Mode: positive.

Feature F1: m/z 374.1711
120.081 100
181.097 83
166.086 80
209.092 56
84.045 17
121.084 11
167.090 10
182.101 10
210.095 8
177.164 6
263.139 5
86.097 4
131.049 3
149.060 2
Likely formula C19H23N3O5 ([M+H]+, ion C19H24N3O5+). Estimated probability 0.75. Elutes at 2.5 min.
Ranked candidates for C19H23N3O5 [M+H]+: O=C1CCC(C(=O)N2CCCC2C(=O)NC(Cc2ccccc2)C(=O)O)N1 (in silico): 12% | O=C1CCC(C(=O)NC(Cc2ccccc2)C(=O)N2CCCC2C(=O)O)N1: 5% | not listed: 83%
Peaks: m/z 263.139 C14H19N2O3+ | m/z 209.092 C10H13N2O3+ | m/z 181.097 C9H13N2O2+ | m/z 177.164 C13H21+ | m/z 166.086 C9H12NO2+ | m/z 120.081 C8H10N+ | m/z 84.045 C4H6NO+

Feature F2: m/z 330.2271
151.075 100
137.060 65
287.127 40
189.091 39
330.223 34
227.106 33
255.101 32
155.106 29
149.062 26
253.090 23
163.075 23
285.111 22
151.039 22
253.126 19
Best ion formula, uncertain: C17H32NO5+. Estimated probability 0.67. Elutes at 2.5 min.
Peaks: m/z 163.075 C10H11O2+ | m/z 155.106 C9H15O2+ | m/z 151.075 C9H11O2+ | m/z 151.039 C8H7O3+ | m/z 137.060 C8H9O2+

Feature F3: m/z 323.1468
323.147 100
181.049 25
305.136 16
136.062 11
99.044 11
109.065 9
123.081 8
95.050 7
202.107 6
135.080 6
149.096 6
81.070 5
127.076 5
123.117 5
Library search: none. Formula: undetermined. Precursor loses H2O to 305.136. Fragments with one fitting formula: 135.080 C9H11O+, 127.076 C7H11O2+, 123.117 C9H15+, 109.065 C7H9O+, 99.044 C5H7O2+, 95.050 C6H7O+, 81.070 C6H9+. Elutes at 2.4 min.

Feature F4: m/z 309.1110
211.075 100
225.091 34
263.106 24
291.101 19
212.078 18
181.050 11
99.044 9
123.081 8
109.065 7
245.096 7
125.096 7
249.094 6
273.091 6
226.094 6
Best ion formula, uncertain: C19H17O4+. Estimated probability 0.58. Elutes at 2.4 min.
Ranked candidates for C19H16O4 [M+H]+: O=C1C=Cc2ccc(O)c(c2)-c2cc(ccc2O)CCC(=O)C1 (in silico): 7% | O=C1C=CC(=O)Cc2ccc(O)c(c2)-c2cc(ccc2O)CC1 (in silico): 4% | not listed: 89%
Peaks: m/z 291.101 C19H15O3+ (loss of H2O) | m/z 273.091 C19H13O2+ (loss of 2 H2O) | m/z 263.106 C18H15O2+ (loss of CH2O2) | m/z 245.096 C18H13O+ (loss of CH2O2 + H2O) | m/z 225.091 C15H13O2+ (loss of C4H4O2) | m/z 211.075 C14H11O2+ (loss of C5H6O2) | m/z 181.050 C9H9O4+ | m/z 109.065 C7H9O+ | m/z 99.044 C5H7O2+

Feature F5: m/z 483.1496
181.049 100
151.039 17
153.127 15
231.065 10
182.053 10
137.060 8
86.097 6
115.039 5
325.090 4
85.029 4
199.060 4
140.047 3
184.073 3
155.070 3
Tentatively 4-Hydroxy-2-methoxyphenol 1-O-(6-O-syringoyl)glucoside, COc1cc(O)ccc1OC1OC(COC(=O)c2cc(OC)c(O)c(OC)c2)C(O)C(O)C1O or a related isomer (C22H26O12, [M+H]+). Class: Tannins. Estimated probability 0.51. Elutes at 2.6 min.
Ranked candidates for C22H26O12 [M+H]+: COc1cc(OC2OC(COC(=O)c3cc(OC)c(O)c(OC)c3)C(O)C(O)C2O)ccc1O: 13% | 4-Hydroxy-2-methoxyphenol 1-O-(6-O-syringoyl)glucoside, COc1cc(O)ccc1OC1OC(COC(=O)c2cc(OC)c(O)c(OC)c2)C(O)C(O)C1O: 7% | not listed: 80%
Peaks: m/z 231.065 C13H11O4+ | m/z 181.049 C9H9O4+ | m/z 153.127 C10H17O+ | m/z 151.039 C8H7O3+ | m/z 137.060 C8H9O2+ | m/z 115.039 C5H7O3+

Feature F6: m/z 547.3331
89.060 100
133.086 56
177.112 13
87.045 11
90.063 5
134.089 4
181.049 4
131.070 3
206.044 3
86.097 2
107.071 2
Likely dodecaethylene glycol, OCCOCCOCCOCCOCCOCCOCCOCCOCCOCCOCCOCCO (C24H50O13, [M+H]+). Class: Organooxygen compounds. Estimated probability 0.83. Elutes at 2.4 min.
Ranked candidates for C24H50O13 [M+H]+: dodecaethylene glycol, OCCOCCOCCOCCOCCOCCOCCOCCOCCOCCOCCOCCO: 83% | not listed: 17%
Peaks: m/z 177.112 C8H17O4+ (*CCOCCOCCOCCO) | m/z 133.086 C6H13O3+ (*CCOCCOCCO) | m/z 89.060 C4H9O2+ (*CCOCCO) | m/z 87.045 C4H7O2+

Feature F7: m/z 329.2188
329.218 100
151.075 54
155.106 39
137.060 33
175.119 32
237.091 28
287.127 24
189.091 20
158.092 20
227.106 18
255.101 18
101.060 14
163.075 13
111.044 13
Best ion formula, uncertain: C15H29N4O4+. The call may need more than this one scan. Estimated probability 0.54. Elutes at 2.5 min.
Peaks: m/z 329.218 precursor | m/z 189.091 C12H13O2+ | m/z 175.119 C6H15N4O2+ | m/z 163.075 C10H11O2+ | m/z 158.092 C6H12N3O2+ | m/z 155.106 C9H15O2+ | m/z 151.075 C9H11O2+ | m/z 137.060 C8H9O2+ | m/z 111.044 C6H7O2+ | m/z 101.060 C5H9O2+

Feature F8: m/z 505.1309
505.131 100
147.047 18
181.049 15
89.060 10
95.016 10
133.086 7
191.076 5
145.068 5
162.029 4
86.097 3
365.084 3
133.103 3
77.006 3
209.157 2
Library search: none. Formula: undetermined. Fragments with one fitting formula: 89.060 C4H9O2+, 86.097 C5H12N+. Elutes at 2.5 min.

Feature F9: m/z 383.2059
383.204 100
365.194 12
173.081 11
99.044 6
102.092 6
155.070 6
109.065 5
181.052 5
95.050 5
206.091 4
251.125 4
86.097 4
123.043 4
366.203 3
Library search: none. Formula: undetermined. Fragments with one fitting formula: 109.065 C7H9O+, 102.092 C5H12NO+, 99.044 C5H7O2+, 95.050 C6H7O+, 86.097 C5H12N+. Elutes at 2.4 min.

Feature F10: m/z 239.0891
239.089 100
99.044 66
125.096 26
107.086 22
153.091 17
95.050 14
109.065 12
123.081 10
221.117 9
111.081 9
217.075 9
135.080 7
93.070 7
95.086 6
Likely formula C10H16O5 ([M+Na]+, ion C10H16NaO5+). Estimated probability 0.85. Elutes at 2.4 min.
Peaks: m/z 239.089 precursor | m/z 153.091 C9H13O2+ (loss of CH3NaO3) | m/z 135.080 C9H11O+ | m/z 111.081 C7H11O+ | m/z 109.065 C7H9O+ | m/z 107.086 C8H11+ | m/z 99.044 C5H7O2+ | m/z 95.086 C7H11+ | m/z 95.050 C6H7O+ | m/z 93.070 C7H9+

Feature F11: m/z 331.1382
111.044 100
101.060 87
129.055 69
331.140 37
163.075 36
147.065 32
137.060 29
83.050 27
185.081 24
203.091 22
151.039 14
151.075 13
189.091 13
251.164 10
Likely formula C15H22O8 ([M+H]+, ion C15H23O8+). Estimated probability 0.75. Elutes at 2.6 min.
Peaks: m/z 331.140 precursor | m/z 203.091 C9H15O5+ | m/z 189.091 C12H13O2+ | m/z 185.081 C9H13O4+ | m/z 163.075 C10H11O2+ | m/z 151.075 C9H11O2+ | m/z 151.039 C8H7O3+ | m/z 147.065 C6H11O4+ | m/z 137.060 C8H9O2+ | m/z 129.055 C6H9O3+ | m/z 111.044 C6H7O2+ | m/z 101.060 C5H9O2+ | m/z 83.050 C5H7O+

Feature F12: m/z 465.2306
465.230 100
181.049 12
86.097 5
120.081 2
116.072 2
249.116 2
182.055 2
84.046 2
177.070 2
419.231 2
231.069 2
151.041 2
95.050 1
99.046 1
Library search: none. Formula: undetermined. Fragments with one fitting formula: 120.081 C8H10N+, 86.097 C5H12N+. Elutes at 2.5 min.

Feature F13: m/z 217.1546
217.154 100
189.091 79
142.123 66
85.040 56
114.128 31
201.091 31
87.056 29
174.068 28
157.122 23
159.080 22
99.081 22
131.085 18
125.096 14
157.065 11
Best ion formula, uncertain: C10H21N2O3+. Estimated probability 0.81. Elutes at 2.5 min.
Peaks: m/z 217.154 precursor | m/z 157.122 C9H17O2+ (loss of CH4N2O) | m/z 142.123 C8H16NO+ (loss of C2H5NO2) | m/z 114.128 C7H16N+ | m/z 99.081 C6H11O+ | m/z 87.056 C3H7N2O+ | m/z 85.040 C3H5N2O+

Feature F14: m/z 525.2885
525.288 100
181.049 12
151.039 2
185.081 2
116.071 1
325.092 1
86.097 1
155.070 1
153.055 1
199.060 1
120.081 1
Likely undecaethylene glycol, OCCOCCOCCOCCOCCOCCOCCOCCOCCOCCOCCO (C22H46O12, [M+Na]+). Class: Organooxygen compounds. This ion alone may not settle the call. Estimated probability 0.89. Elutes at 2.4 min.
Peaks: m/z 525.288 precursor | m/z 199.060 C9H11O5+ | m/z 185.081 C9H13O4+ | m/z 181.049 C9H9O4+ | m/z 155.070 C8H11O3+ | m/z 153.055 C8H9O3+ | m/z 151.039 C8H7O3+

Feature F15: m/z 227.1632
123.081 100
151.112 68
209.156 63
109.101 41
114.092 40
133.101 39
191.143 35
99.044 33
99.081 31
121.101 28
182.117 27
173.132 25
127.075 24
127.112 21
Likely formula C13H22O3 ([M+H]+, ion C13H23O3+). Estimated probability 0.88. Elutes at 2.4 min.
Ranked candidates for C13H22O3 [M+H]+: 6,6-dimethyl-2,5,10-undecanetrione, CC(=O)CCCC(C)(C)C(=O)CCC(C)=O: 19% | not listed: 81%
Peaks: m/z 191.143 C13H19O+ (loss of 2 H2O) | m/z 173.132 C13H17+ (loss of 3 H2O) | m/z 151.112 C10H15O+ (loss of C3H8O2) | m/z 133.101 C10H13+ (loss of C3H10O3) | m/z 127.112 C8H15O+ | m/z 127.075 C7H11O2+ | m/z 121.101 C9H13+ | m/z 109.101 C8H13+ | m/z 99.081 C6H11O+ | m/z 99.044 C5H7O2+

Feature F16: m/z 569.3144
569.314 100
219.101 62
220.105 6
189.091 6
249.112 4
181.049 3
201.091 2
Likely dodecaethylene glycol, OCCOCCOCCOCCOCCOCCOCCOCCOCCOCCOCCOCCO (C24H50O13, [M+Na]+). This ion alone may not settle the call. Estimated probability 0.77. Elutes at 2.4 min.
Peaks: m/z 569.314 precursor | m/z 249.112 C14H17O4+ | m/z 219.101 C13H15O3+ | m/z 189.091 C12H13O2+ | m/z 181.049 C9H9O4+

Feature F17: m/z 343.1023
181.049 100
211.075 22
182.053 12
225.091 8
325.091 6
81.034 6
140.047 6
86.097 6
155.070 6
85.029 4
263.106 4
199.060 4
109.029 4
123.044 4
Tentatively COc1cc(C(=O)OCC2OC(O)C(O)C(O)C2O)cc(OC)c1O or a related isomer (C15H20O10, [M+H-H2O]+). Estimated probability 0.52. Elutes at 2.4 min.
Ranked candidates for C15H20O10 [M+H-H2O]+: COc1cc(C(=O)OCC2OC(O)C(O)C(O)C2O)cc(OC)c1O: 38% | Benzoic acid + 1O, 2MeO, O-Hex, COc1cc(C(=O)OC2OC(CO)C(O)C(O)C2O)cc(OC)c1O: 6% | not listed: 56%
Peaks: m/z 325.091 C15H17O8+ (loss of H2O) | m/z 211.075 C14H11O2+ | m/z 181.049 C9H9O4+ | m/z 155.070 C8H11O3+ | m/z 85.029 C4H5O2+ | m/z 81.034 C5H5O+

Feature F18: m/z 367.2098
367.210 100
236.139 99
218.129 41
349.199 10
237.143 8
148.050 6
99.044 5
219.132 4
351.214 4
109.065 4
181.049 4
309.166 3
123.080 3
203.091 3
Tentatively delta14-9-PhytoF, CCC(O)C=CC(O)C1CC(O)C(CCCCCCCC(=O)O)O1 or a related isomer (C18H32O6, [M+Na]+). Estimated probability 0.55. Elutes at 2.5 min.
Ranked candidates for C18H32O6 [M+Na]+: delta14-9-PhytoF, CCC(O)C=CC(O)C1CC(O)C(CCCCCCCC(=O)O)O1: 14% | delta10-13-PhytoF, CCC1OC(C(O)C=CC(O)CCCCCCCC(=O)O)CC1O: 6% | delta14-10-PhytoF, CCC(O)C=CC1OC(C(O)CCCCCCCC(=O)O)CC1O: 6% | FA 18:2+4O, CCC(O)C1CC(O)C(C=CC(O)CCCCCCCC(=O)O)O1: 6% | CCC(O)C1CC(O)C(CC=CCC(O)CCCCCC(=O)O)O1: 5% | not listed: 63%
Peaks: m/z 367.210 precursor | m/z 349.199 C18H30NaO5+ (loss of H2O) | m/z 99.044 C5H7O2+

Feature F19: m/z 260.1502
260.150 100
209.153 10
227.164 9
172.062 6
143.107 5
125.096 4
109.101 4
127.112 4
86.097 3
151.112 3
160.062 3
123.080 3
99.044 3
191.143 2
Best ion formula, uncertain: C12H22NO5+. A better scan would help confirm this. Estimated probability 0.65. Elutes at 2.6 min.
Peaks: m/z 260.150 precursor | m/z 151.112 C10H15O+ | m/z 143.107 C8H15O2+ | m/z 127.112 C8H15O+ | m/z 109.101 C8H13+ | m/z 99.044 C5H7O2+

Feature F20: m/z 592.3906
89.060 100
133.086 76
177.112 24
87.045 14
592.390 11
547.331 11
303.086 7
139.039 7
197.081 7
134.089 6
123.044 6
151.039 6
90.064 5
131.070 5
Likely formula C26H54O13 ([M+NH4]+, ion C26H58NO13+). Class: Organooxygen compounds. Estimated probability 0.75. Elutes at 2.4 min.
Ranked candidates for C26H54O13 [M+NH4]+: CCOCCOCCOCCOCCOCCOCCOCCOCCOCCOCCOCCOCCO: 43% | OCCOCCOCCOCCOCCOCCCCOCCOCCOCCOCCOCCOCCO: 5% | not listed: 52%
Peaks: m/z 592.390 precursor | m/z 547.331 C24H51O13+ (loss of C2H7N) | m/z 197.081 C10H13O4+ | m/z 177.112 C8H17O4+ | m/z 151.039 C8H7O3+ | m/z 139.039 C7H7O3+ | m/z 133.086 C6H13O3+ | m/z 131.070 C6H11O3+ | m/z 123.044 C7H7O2+ | m/z 89.060 C4H9O2+ | m/z 87.045 C4H7O2+

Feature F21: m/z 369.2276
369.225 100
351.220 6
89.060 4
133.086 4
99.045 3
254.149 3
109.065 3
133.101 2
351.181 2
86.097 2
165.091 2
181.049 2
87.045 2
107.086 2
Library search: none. Formula: undetermined. Fragments with one fitting formula: 133.101 C10H13+, 109.065 C7H9O+, 107.086 C8H11+, 99.045 C5H7O2+, 89.060 C4H9O2+, 87.045 C4H7O2+, 86.097 C5H12N+. Elutes at 2.4 min.

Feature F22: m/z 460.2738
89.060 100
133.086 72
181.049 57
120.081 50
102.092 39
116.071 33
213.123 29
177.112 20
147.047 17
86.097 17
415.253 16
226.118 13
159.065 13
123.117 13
The ion is C19H42NO11+. A better scan would help confirm this. Estimated probability 0.92. Elutes at 2.4 min.
Peaks: m/z 415.253 C18H39O10+ (loss of CH3NO) | m/z 181.049 C9H9O4+ | m/z 177.112 C8H17O4+ | m/z 159.065 C7H11O4+ | m/z 133.086 C6H13O3+ | m/z 123.117 C9H15+ | m/z 89.060 C4H9O2+

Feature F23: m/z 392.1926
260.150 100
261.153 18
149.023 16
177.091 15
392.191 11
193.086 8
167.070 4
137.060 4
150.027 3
Likely magnesium adduct ion: MgC16H33N2O5Cl+. Estimated probability 0.54. Elutes at 2.6 min.

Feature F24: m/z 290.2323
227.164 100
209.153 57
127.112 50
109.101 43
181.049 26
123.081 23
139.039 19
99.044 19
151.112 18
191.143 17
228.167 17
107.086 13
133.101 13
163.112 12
Likely formula C15H28O4 ([M+NH4]+, ion C15H32NO4+). Estimated probability 0.85. Elutes at 2.5 min.
Peaks: m/z 227.164 C13H23O3+ (loss of C2H9NO) | m/z 209.153 C13H21O2+ (loss of C2H11NO2) | m/z 191.143 C13H19O+ (loss of C2H13NO3) | m/z 151.112 C10H15O+ | m/z 133.101 C10H13+ | m/z 127.112 C8H15O+ | m/z 109.101 C8H13+ | m/z 107.086 C8H11+ | m/z 99.044 C5H7O2+

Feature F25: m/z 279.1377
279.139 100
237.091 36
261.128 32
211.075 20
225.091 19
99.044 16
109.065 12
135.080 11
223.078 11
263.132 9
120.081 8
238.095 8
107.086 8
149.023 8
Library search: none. Tentative formulas, best first: C19H19O2+, score 0.70; C11H23N2O4S+, score 0.29. Under C19H19O2+: main product ions: 261.128 C19H17O+, 237.091 C16H13O2+, 225.091 C15H13O2+, 211.075 C14H11O2+, 135.080 C9H11O+, 109.065 C7H9O+, 107.086 C8H11+, 99.044 C5H7O2+. Precursor loses H2O to 261.128, C3H6 to 237.091, C5H8 to 211.075. Elutes at 2.5 min.

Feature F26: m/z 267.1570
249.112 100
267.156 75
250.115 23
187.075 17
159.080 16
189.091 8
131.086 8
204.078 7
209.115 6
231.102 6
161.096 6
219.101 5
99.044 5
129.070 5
Best ion formula, uncertain: C13H24NaO4+. This ion alone may not settle the call. Much of the strong signal is not assigned to this ion. Elutes at 2.4 min.

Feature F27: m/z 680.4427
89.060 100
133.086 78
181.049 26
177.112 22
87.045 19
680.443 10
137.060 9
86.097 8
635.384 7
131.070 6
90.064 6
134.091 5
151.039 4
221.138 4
Tentatively OCCOCCOCCOCCOCCOCCOCCCCOCCOCCOCCOCCOCCOCCOCCO or a related isomer (C30H62O15, [M+NH4]+). Class: Organooxygen compounds. Estimated probability 0.52. Elutes at 2.6 min.
Ranked candidates for C30H62O15 [M+NH4]+: CCOCCOCCOCCOCCOCCOCCOCCOCCOCCOCCOCCOCCOCCOCCO: 30% | OCCOCCOCCOCCOCCOCCOCCCCOCCOCCOCCOCCOCCOCCOCCO: 17% | not listed: 53%
Peaks: m/z 680.443 precursor | m/z 635.384 C28H59O15+ (loss of C2H7N) | m/z 221.138 C10H21O5+ | m/z 181.049 C9H9O4+ | m/z 177.112 C8H17O4+ | m/z 151.039 C8H7O3+ | m/z 137.060 C8H9O2+ | m/z 133.086 C6H13O3+ | m/z 131.070 C6H11O3+ | m/z 89.060 C4H9O2+ | m/z 87.045 C4H7O2+

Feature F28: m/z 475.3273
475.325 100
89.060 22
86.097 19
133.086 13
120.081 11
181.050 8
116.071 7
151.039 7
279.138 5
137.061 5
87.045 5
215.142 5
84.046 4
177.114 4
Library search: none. Formula: undetermined. Fragments with one fitting formula: 120.081 C8H10N+, 116.071 C5H10NO2+, 89.060 C4H9O2+, 86.097 C5H12N+. Elutes at 2.4 min.

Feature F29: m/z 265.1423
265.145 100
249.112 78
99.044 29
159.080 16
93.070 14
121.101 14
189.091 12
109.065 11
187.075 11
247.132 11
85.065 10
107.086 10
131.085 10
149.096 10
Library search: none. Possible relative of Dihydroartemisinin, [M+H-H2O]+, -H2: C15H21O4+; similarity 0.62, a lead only. Tentative formulas, best first: C15H21O4+, score 0.85. Under C15H21O4+: peaks explained: 249.112 C14H17O4+, 247.132 C15H19O3+, 189.091 C12H13O2+, 187.075 C12H11O2+, 159.080 C11H11O+, 149.096 C10H13O+, 131.085 C10H11+, 121.101 C9H13+, 109.065 C7H9O+, 107.086 C8H11+, 99.044 C5H7O2+, 93.070 C7H9+, 85.065 C5H9O+. Precursor loses H2O to 247.132. Elutes at 2.4 min.

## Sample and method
Source given for the study: environmental samples
Mass spectrometer: Q-Exactive
Preparation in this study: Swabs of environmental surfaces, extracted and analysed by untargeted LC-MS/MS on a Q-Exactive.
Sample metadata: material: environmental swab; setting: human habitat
Project: MS Human Habitat Group 2
Accession: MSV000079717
